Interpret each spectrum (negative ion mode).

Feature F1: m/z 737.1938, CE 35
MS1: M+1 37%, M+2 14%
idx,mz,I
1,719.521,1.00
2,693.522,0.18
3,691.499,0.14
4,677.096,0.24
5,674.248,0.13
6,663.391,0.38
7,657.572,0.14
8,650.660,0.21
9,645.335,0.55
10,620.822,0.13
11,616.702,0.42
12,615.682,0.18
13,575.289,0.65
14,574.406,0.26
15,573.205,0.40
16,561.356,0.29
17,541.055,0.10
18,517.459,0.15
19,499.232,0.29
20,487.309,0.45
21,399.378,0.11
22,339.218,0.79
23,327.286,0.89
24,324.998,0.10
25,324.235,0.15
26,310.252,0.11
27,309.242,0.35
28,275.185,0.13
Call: Ion formula probably C33H37O19-. Some main peaks are unassigned, so the spectrum may be mixed. Eluted at 42.0 min.

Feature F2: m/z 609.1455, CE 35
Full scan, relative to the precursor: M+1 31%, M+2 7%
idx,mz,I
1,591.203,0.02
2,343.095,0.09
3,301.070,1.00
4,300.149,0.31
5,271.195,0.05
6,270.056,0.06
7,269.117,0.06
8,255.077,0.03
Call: Ion formula probably C27H29O16-. A better scan would help confirm this. Eluted at 42.2 min.

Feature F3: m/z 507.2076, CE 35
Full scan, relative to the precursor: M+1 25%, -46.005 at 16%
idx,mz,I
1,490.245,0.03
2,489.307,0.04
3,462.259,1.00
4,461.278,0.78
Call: Ion formula probably C22H35O13-. A better scan would help confirm this. Some main peaks are unassigned, so the spectrum may be mixed. Eluted at 42.4 min.

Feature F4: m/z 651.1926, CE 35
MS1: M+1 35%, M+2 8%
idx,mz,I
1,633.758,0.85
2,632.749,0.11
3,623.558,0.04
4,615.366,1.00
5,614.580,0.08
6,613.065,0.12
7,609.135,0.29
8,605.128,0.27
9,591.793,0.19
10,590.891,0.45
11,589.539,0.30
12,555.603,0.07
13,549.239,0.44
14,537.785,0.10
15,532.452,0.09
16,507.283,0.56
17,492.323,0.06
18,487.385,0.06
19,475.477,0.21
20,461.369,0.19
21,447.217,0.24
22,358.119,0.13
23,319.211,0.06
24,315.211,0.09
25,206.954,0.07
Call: Ion formula probably C30H35O16-. Some main peaks are unassigned, so the spectrum may be mixed. Eluted at 42.1 min.

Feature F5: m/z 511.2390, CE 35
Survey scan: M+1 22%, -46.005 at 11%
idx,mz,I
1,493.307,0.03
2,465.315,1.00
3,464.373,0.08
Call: The ion is C22H39O13-. A better scan would help confirm this. Some main peaks are unassigned, so the spectrum may be mixed. Eluted at 42.3 min.

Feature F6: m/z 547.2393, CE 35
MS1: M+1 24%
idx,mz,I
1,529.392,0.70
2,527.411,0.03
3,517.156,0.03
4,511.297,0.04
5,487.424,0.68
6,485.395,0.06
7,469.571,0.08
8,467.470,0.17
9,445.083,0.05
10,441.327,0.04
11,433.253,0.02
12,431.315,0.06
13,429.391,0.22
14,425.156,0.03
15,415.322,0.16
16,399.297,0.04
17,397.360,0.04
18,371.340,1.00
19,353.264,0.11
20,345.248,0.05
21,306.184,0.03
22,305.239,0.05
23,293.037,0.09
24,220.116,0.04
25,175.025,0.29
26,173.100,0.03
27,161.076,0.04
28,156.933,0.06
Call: Ion formula probably C25H39O13-. Some main peaks are unassigned, so the spectrum may be mixed. Eluted at 42.4 min.

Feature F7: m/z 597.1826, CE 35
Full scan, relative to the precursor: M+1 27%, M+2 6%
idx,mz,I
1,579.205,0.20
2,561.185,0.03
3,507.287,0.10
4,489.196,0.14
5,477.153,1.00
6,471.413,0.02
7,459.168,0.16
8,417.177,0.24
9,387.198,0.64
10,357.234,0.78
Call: The ion is C27H33O15-. A better scan would help confirm this. Some main peaks are unassigned, so the spectrum may be mixed. Eluted at 41.9 min.

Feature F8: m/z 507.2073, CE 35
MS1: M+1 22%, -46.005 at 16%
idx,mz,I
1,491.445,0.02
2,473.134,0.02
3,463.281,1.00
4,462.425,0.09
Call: The ion is C22H35O13-. A better scan would help confirm this. Some main peaks are unassigned, so the spectrum may be mixed. Eluted at 42.2 min.

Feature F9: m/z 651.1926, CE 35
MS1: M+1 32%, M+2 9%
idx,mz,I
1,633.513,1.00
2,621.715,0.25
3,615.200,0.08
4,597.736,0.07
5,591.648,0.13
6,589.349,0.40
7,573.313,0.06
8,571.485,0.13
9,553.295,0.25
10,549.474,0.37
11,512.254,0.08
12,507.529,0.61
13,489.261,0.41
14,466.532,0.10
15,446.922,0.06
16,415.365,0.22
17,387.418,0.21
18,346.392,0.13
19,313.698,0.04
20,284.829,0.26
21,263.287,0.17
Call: Ion formula probably C30H35O16-. A better scan would help confirm this. Some main peaks are unassigned, so the spectrum may be mixed. Eluted at 42.1 min.

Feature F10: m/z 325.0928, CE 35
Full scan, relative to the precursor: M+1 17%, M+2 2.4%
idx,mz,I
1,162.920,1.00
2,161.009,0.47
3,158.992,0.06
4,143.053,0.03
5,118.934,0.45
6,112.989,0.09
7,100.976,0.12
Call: Ion formula probably C15H17O8-. Some main peaks are unassigned, so the spectrum may be mixed. Eluted at 42.1 min.

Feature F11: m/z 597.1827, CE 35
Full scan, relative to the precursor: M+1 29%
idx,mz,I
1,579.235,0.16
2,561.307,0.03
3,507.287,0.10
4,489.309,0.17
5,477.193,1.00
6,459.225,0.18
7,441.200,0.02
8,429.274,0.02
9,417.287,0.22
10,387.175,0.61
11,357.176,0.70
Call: The ion is C27H33O15-. A better scan would help confirm this. Some main peaks are unassigned, so the spectrum may be mixed. Eluted at 41.9 min.

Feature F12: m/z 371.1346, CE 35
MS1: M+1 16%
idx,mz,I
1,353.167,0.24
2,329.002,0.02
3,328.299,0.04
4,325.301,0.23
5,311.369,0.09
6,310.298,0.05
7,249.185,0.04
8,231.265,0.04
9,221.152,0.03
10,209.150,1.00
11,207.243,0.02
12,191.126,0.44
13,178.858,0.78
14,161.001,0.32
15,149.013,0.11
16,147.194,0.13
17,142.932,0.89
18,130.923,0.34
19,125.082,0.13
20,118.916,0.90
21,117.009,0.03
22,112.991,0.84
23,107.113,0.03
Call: Ion formula probably C17H23O9-. A better scan would help confirm this. Some main peaks are unassigned, so the spectrum may be mixed. Eluted at 42.2 min.

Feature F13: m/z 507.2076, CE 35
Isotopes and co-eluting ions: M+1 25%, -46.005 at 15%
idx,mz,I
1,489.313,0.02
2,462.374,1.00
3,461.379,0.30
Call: Ion formula probably C22H35O13-. A better scan would help confirm this. Some main peaks are unassigned, so the spectrum may be mixed. Eluted at 42.4 min.

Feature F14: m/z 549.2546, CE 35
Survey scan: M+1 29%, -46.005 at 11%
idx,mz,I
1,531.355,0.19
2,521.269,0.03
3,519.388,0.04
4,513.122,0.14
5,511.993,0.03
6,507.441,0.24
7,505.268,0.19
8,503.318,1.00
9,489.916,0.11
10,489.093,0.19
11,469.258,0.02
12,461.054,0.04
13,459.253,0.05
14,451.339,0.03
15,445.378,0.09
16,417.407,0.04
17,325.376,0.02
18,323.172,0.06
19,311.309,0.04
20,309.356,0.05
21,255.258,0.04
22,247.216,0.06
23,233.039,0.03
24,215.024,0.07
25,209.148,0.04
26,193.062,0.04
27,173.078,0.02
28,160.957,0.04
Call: Ion formula probably C25H41O13-. Some main peaks are unassigned, so the spectrum may be mixed. Eluted at 42.2 min.

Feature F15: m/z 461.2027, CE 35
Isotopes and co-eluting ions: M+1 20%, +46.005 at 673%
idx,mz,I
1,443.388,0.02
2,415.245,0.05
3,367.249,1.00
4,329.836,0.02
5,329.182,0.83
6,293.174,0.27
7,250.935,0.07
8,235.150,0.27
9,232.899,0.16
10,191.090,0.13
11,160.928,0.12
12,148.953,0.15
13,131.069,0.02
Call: Ion formula probably C21H33O11-. This ion alone may not settle the call. Some main peaks are unassigned, so the spectrum may be mixed. Eluted at 42.4 min.

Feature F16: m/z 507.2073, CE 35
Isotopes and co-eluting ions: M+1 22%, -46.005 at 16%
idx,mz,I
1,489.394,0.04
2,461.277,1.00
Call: The ion is C22H35O13-. A better scan would help confirm this. Some main peaks are unassigned, so the spectrum may be mixed. Eluted at 42.2 min.

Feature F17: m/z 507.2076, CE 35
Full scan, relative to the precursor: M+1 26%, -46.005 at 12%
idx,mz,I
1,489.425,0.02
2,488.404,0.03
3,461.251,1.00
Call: The ion is C22H35O13-. A better scan would help confirm this. Some main peaks are unassigned, so the spectrum may be mixed. Eluted at 42.1 min.

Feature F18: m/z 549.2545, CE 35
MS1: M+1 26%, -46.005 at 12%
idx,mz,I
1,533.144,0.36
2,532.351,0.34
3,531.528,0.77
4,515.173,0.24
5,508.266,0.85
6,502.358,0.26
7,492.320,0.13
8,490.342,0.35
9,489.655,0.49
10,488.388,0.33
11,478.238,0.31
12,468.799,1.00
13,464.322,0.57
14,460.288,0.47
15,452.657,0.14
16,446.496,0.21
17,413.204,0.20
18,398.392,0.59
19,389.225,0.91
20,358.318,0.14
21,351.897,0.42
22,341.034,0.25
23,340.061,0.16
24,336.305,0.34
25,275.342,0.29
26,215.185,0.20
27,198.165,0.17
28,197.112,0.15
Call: Ion formula probably C25H41O13-. Some main peaks are unassigned, so the spectrum may be mixed. Eluted at 42.3 min.

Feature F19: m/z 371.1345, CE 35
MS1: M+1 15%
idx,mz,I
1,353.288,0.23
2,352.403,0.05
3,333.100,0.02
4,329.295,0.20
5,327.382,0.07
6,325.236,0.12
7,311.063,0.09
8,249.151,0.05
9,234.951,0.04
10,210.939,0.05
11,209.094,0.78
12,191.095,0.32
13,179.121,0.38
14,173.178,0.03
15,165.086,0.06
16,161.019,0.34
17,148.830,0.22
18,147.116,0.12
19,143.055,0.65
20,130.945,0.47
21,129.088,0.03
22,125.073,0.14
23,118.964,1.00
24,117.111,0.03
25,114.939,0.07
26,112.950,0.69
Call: Ion formula probably C17H23O9-. Some main peaks are unassigned, so the spectrum may be mixed. Eluted at 42.2 min.

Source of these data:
Listed for the study as a whole: Petroselinum crispum, blank sample
MS platform: LTQ-FT (Thermo Fisher Scientific)
Run details: organism: Petroselinum crispum; cultivar: Paramount; treatment: cultivation shelf grown
Project: LC-MS analysis of parsley
